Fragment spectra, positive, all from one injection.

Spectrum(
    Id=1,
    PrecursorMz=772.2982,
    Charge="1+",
    peak_list={84.045: (15, "C4H6NO+"), 126.055: (57, "C6H8NO2+"), 138.055: (100, "C7H8NO2+"), 144.066: (15, "C6H10NO3+"), 168.066: (35, "C8H10NO3+"), 186.076: (42, "C8H12NO4+"), 204.087: (12, "C8H14NO5+"), 276.108: (90, "C11H18NO7+"), 479.187: (5, "C19H31N2O12+")}
)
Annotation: C30H50N3O20+; most likely C30H49N3O20 as [M+H]+. No structure assigned. RT 1.5 min.
Candidates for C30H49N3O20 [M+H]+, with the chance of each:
CC(=O)NC1C(OC2C(CO)OC(O)C(NC(C)=O)C2OC(C)C(=O)O)OC(CO)C(OC2OC(CO)C(O)C(OC(C)C(=O)O)C2NC(C)=O)C1O, p=0.47
CC(=O)NC1C(OC2C(CO)OC(OC3C(CO)OC(O)C(NC(C)=O)C3OC(C)C(=O)O)C(NC(C)=O)C2OC(C)C(=O)O)OC(CO)C(O)C1O (in silico), p=0.04
none of these, p=0.49

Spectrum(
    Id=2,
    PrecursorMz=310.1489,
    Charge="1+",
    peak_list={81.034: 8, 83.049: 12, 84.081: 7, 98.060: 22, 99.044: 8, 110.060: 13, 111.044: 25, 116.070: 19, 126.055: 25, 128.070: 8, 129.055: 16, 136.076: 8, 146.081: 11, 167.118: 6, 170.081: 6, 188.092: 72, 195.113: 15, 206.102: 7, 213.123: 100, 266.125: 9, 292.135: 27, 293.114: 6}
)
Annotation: Fragments with one fitting formula: 170.081 C8H12NO3+, 167.118 C9H15N2O+, 146.081 C6H12NO3+, 136.076 C8H10NO+, 129.055 C6H9O3+, 128.070 C6H10NO2+, 126.055 C6H8NO2+, 116.070 C5H10NO2+, 111.044 C6H7O2+, 110.060 C6H8NO+, 99.044 C5H7O2+, 98.060 C5H8NO+, 84.081 C5H10N+, 83.049 C5H7O+, 81.034 C5H5O+. No confident formula. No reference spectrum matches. RT 1.3 min.

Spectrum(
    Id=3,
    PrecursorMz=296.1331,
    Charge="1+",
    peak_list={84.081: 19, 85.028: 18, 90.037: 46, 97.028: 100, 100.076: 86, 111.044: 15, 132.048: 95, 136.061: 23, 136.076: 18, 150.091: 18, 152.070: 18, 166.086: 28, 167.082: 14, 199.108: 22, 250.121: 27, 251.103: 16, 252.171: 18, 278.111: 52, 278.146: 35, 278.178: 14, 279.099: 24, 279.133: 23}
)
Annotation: Fragments with one fitting formula: 167.082 C8H11N2O2+, 166.086 C9H12NO2+, 152.070 C8H10NO2+, 150.091 C9H12NO+, 136.076 C8H10NO+, 136.061 C5H6N5+, 111.044 C6H7O2+, 100.076 C5H10NO+, 97.028 C5H5O2+, 85.028 C4H5O2+, 84.081 C5H10N+. Often a marker: 136.076 (tyrosine immonium), 136.061 (protonated adenine), 84.081 (lysine or pipecolate immonium); isomers are possible. No confident formula. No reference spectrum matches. RT 1.2 min.

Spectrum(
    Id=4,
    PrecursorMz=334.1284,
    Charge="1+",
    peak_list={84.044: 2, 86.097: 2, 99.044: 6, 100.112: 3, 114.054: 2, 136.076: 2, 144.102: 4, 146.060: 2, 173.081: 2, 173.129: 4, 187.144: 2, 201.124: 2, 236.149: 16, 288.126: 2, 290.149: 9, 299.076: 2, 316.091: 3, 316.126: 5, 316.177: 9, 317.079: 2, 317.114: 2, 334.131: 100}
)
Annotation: Fragments with one fitting formula: 173.129 C8H17N2O2+, 173.081 C8H13O4+, 144.102 C7H14NO2+, 136.076 C8H10NO+, 114.054 C5H8NO2+, 100.112 C6H14N+, 99.044 C5H7O2+, 86.097 C5H12N+, 84.044 C4H6NO+. No confident formula. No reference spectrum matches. RT 1.3 min.

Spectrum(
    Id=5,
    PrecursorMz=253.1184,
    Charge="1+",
    peak_list={81.070: (2, "C6H9+"), 109.065: (2, "C7H9O+"), 120.081: (39, "C8H10N+"), 123.080: (2, "C8H11O+"), 136.062: 2, 136.076: (6, "C8H10NO+"), 148.112: (2, "C10H14N+"), 159.091: (4, "C10H11N2+ (C2H6O4 lost)"), 165.054: (2, "C9H9O3+ (C3H8N2O lost)"), 177.103: (2, "C10H13N2O+ (C2H4O3 lost)"), 182.080: (3, "C9H12NO3+ (C3H5NO lost)"), 189.056: 4, 193.097: (2, "C10H13N2O2+ (C2H4O2 lost)"), 207.080: 4, 207.114: 8, 209.129: (3, "C11H17N2O2+ (CO2 lost)"), 221.086: 6, 235.076: 3, 235.109: (10, "C12H15N2O3+ (H2O lost)"), 253.119: (100, "C12H17N2O4+ (precursor)")}
)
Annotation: C12H17N2O4+; most likely C12H16N2O4 as [M+H]+. No structure assigned. RT 1.2 min.

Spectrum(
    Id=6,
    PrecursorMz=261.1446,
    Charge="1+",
    peak_list={84.044: (6, "C4H6NO+"), 84.081: (8, "C5H10N+"), 85.028: (6, "C4H5O2+"), 86.097: (100, "C5H12N+"), 95.049: (6, "C6H7O+"), 101.042: 5, 102.055: (5, "C4H8NO2+"), 110.060: (5, "C6H8NO+"), 116.071: (7, "C5H10NO2+"), 125.071: (6, "C6H9N2O+"), 130.050: (8, "C5H8NO3+"), 140.071: (8, "C7H10NO2+"), 148.060: (28, "C5H10NO4+"), 152.071: (5, "C8H10NO2+"), 162.076: (14, "C6H12NO4+ (C5H9NO lost)"), 172.043: 46, 215.084: 5, 217.095: 7, 229.068: 8, 243.078: 14, 243.137: 5, 244.063: 9}
)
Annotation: [M+H]+ of C11H20N2O5; a weak lead is Leu-Glu, CC(C)CC(N)C(=O)NC(CCC(=O)O)C(=O)O or something close to it. Likely class: Carboxylic acids and derivatives. This scan alone may not settle the call. RT 1.2 min.
Candidates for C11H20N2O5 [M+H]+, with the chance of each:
Isoleucylglutamate, CCC(C)C(N)C(=O)NC(CCC(=O)O)C(=O)O, p=0.13
Leu-Glu, CC(C)CC(N)C(=O)NC(CCC(=O)O)C(=O)O, p=0.07
none of these, p=0.80

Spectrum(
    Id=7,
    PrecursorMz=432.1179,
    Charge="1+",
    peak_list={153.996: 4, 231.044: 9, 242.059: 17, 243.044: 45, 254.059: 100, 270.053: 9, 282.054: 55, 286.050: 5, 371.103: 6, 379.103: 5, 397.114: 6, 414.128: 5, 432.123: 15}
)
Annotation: Probably not a sample metabolite as such: iron adduct ion, FeC16H28N2O8+. RT 1.6 min.

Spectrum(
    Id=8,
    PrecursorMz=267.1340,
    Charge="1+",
    peak_list={84.081: (2, "C5H10N+"), 85.028: (2, "C4H5O2+"), 99.044: (1, "C5H7O2+"), 120.044: (1, "C7H6NO+"), 120.081: (20, "C8H10N+"), 123.079: 2, 138.102: 3, 150.055: (2, "C8H8NO2+"), 151.075: (1, "C9H11O2+"), 179.081: (2, "C9H11N2O2+ (C4H8O2 lost)"), 183.076: (3, "C8H11N2O3+ (C5H8O lost)"), 205.012: 1, 205.133: (1, "C12H17N2O+ (CH2O3 lost)"), 207.076: (1, "C10H11N2O3+ (C3H8O lost)"), 221.095: 2, 221.130: 4, 223.107: (1, "C11H15N2O3+ (C2H4O lost)"), 223.144: (3, "C12H19N2O2+ (CO2 lost)"), 249.003: 2, 249.086: 4, 249.125: 8, 267.134: (100, "C13H19N2O4+ (precursor)")}
)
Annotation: C13H19N2O4+; most likely C13H18N2O4 as [M+H]+. No structure assigned. RT 1.4 min.

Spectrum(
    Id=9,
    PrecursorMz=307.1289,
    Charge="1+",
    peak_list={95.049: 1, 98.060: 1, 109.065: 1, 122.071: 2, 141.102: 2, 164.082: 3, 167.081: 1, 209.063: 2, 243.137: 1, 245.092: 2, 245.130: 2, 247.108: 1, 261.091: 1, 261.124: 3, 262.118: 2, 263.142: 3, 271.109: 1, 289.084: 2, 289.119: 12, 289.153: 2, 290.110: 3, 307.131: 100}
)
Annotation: Precursor loses H2O to 289.119, 2 H2O to 271.109, CH2O2 to 261.124, C2H4O2 to 247.108. Fragments with one fitting formula: 167.081 C8H11N2O2+, 141.102 C7H13N2O+, 122.071 C6H8N3+, 109.065 C7H9O+, 98.060 C5H8NO+, 95.049 C6H7O+. No confident formula. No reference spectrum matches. RT 1.4 min.

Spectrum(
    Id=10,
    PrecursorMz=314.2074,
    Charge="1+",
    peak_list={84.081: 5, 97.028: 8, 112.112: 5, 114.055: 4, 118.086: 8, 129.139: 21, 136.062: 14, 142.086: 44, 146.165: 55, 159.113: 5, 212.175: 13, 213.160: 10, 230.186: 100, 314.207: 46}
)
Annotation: Fragments with one fitting formula: 159.113 C7H15N2O2+, 146.165 C7H20N3+, 142.086 C7H12NO2+, 136.062 C5H6N5+, 129.139 C7H17N2+, 118.086 C5H12NO2+, 97.028 C5H5O2+. Ranked ion formulas (unconfirmed): C15H28N3O4+, score 0.49. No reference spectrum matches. RT 1.3 min.

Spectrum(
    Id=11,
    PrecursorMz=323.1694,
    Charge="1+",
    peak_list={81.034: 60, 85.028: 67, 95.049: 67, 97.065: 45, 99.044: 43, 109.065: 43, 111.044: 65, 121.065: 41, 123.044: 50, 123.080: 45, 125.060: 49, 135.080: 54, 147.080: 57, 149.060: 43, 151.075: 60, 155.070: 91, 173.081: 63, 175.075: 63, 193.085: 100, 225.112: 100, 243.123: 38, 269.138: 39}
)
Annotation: Precursor loses 3 H2O to 269.138. Ranked ion formulas (unconfirmed): C14H27O8+, score 0.55. Top candidate: [M+H]+ of C14H26O8. If C14H27O8+: fragment formulas: 269.138 C14H21O5+, 243.123 C12H19O5+, 225.112 C12H17O4+, 193.085 C11H13O3+, 175.075 C11H11O2+, 173.081 C8H13O4+, 155.070 C8H11O3+, 151.075 C9H11O2+, 149.060 C9H9O2+, 147.080 C10H11O+, 135.080 C9H11O+, 125.060 C7H9O2+, 123.080 C8H11O+, 123.044 C7H7O2+, 121.065 C8H9O+, 111.044 C6H7O2+, 109.065 C7H9O+, 99.044 C5H7O2+, 97.065 C6H9O+, 95.049 C6H7O+, 85.028 C4H5O2+, 81.034 C5H5O+. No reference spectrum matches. RT 1.3 min.

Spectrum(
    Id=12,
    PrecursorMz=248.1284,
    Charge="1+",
    peak_list={83.049: (1, "C5H7O+"), 128.070: (1, "C6H10NO2+"), 136.061: 1, 140.071: (2, "C7H10NO2+"), 142.086: (1, "C7H12NO2+"), 146.096: (2, "C10H12N+"), 152.070: (1, "C8H10NO2+ (C6H8O lost)"), 156.065: (2, "C7H10NO3+ (C7H8 lost)"), 160.111: (2, "C11H14N+ (C3H4O3 lost)"), 170.081: (1, "C8H12NO3+ (C6H6 lost)"), 188.105: 1, 190.086: (1, "C11H12NO2+ (C3H6O lost)"), 202.085: 2, 202.122: (1, "C13H16NO+ (CH2O2 lost)"), 203.081: 1, 204.112: 2, 206.118: (1, "C12H16NO2+ (C2H2O lost)"), 220.107: 1, 230.082: 2, 230.095: 1, 230.116: 2, 248.128: (100, "C14H18NO3+ (precursor)")}
)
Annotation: Tentative composition C14H18NO3+. RT 1.1 min.

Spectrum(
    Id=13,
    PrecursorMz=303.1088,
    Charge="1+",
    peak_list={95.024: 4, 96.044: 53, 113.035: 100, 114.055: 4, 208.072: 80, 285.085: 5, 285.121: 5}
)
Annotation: Ranked ion formulas (unconfirmed): C14H15N4O4+, score 0.62. Top candidate: [M+H]+ of C14H14N4O4. If C14H15N4O4+: fragment formulas: 208.072 C9H10N3O3+, 114.055 C5H8NO2+, 113.035 C4H5N2O2+, 96.044 C5H6NO+, 95.024 C4H3N2O+. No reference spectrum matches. RT 1.5 min.

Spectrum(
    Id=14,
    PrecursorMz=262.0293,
    peak_list={130.041: (100, "C4H5FN3O+")}
)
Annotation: [M+H]+ of C8H8FN3O4S; best candidate, uncertain: Emtricitabine carboxylic acid, Nc1nc(=O)n(C2CSC(C(=O)O)O2)cc1F. RT 1.2 min.
Candidates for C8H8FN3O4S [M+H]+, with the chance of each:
Emtricitabine carboxylic acid, Nc1nc(=O)n(C2CSC(C(=O)O)O2)cc1F, p=0.60
none of these, p=0.40

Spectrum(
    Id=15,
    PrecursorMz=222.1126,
    peak_list={86.060: (4, "C4H8NO+"), 108.044: (2, "C6H6NO+"), 116.070: (3, "C5H10NO2+"), 119.049: (2, "C8H7O+"), 120.081: (4, "C8H10N+"), 126.054: (2, "C6H8NO2+ (C6H8O lost)"), 138.054: 3, 140.106: 2, 148.041: 2, 149.023: (4, "C8H5O3+ (C4H11N lost)"), 158.081: (6, "C7H12NO3+ (C5H4 lost)"), 162.090: 2, 176.070: (4, "C10H10NO2+ (C2H6O lost)"), 176.105: 3, 178.085: 2, 178.121: 2, 194.080: 2, 194.116: 3, 204.063: 3, 204.100: 6, 205.096: 2, 222.111: (100, "C12H16NO3+ (precursor)")}
)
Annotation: C12H16NO3+; most likely C12H15NO3 as [M+H]+. No structure assigned. This scan alone may not settle the call. RT 1.3 min.

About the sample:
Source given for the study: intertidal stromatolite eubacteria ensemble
Acquired on: Q Exactive
Preparation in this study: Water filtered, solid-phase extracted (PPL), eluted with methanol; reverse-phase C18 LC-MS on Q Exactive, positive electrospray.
Run details: material: pool water (dissolved organic matter); site: S10; method: C18 reverse phase, positive ESI, Q Exactive; setting: stromatolite barrage pool; extract: methanol (100%)
Study: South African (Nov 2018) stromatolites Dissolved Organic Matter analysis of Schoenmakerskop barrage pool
